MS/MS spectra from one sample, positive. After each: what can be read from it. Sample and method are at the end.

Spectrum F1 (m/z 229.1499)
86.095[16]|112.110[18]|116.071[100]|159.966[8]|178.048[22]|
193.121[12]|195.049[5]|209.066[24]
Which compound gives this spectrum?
Low-mass fragments fit 86.095 C5H12N+. No confident formula. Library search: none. RT = 1.6 min

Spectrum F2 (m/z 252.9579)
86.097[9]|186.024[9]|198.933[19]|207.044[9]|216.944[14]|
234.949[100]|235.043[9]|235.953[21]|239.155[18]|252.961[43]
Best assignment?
Reads as inorganic or metal-containing ion. RT = 1.7 min

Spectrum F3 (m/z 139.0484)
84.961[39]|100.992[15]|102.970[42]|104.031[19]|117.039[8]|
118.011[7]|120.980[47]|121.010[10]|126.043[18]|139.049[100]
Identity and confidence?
Reads as inorganic or metal-containing ion. RT = 1.8 min

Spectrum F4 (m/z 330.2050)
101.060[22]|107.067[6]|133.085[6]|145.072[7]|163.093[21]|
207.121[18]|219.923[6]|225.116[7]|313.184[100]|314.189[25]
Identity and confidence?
Best ion formula, uncertain: C20H28NO3+. This scan alone may not settle the call. Some main peaks are unassigned, so the spectrum may be mixed. RT = 1.8 min

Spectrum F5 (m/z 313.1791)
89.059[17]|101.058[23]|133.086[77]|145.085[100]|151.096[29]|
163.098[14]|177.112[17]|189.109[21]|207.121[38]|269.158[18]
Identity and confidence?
Low-mass fragments fit 89.059 C4H9O2+. No confident formula. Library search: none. RT = 2.0 min

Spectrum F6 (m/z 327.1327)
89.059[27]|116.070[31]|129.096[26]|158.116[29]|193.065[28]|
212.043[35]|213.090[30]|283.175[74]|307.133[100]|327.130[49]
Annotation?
Low-mass fragments fit 116.070 C5H10NO2+, 89.059 C4H9O2+. No confident formula. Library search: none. RT = 2.2 min

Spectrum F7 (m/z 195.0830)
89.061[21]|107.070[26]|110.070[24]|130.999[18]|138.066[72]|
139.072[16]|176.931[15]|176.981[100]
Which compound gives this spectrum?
Low-mass fragments fit 89.061 C4H9O2+. No confident formula. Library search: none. RT = 2.2 min

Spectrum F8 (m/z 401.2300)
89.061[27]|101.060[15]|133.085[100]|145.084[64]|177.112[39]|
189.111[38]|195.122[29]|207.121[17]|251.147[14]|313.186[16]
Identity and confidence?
Low-mass fragments fit 89.061 C4H9O2+. Tentative formulas, best first: C19H33N2O7+ (score 0.16, explains 88%). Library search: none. RT = 2.4 min

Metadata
Species: Homo sapiens
Instrument: maXis
Study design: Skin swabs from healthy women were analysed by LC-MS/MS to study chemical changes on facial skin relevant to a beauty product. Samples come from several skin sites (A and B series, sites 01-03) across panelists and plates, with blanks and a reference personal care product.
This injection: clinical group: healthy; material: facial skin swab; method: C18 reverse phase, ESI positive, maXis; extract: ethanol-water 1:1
Study: Shiseido skin samples
Keywords: skin, beauty products
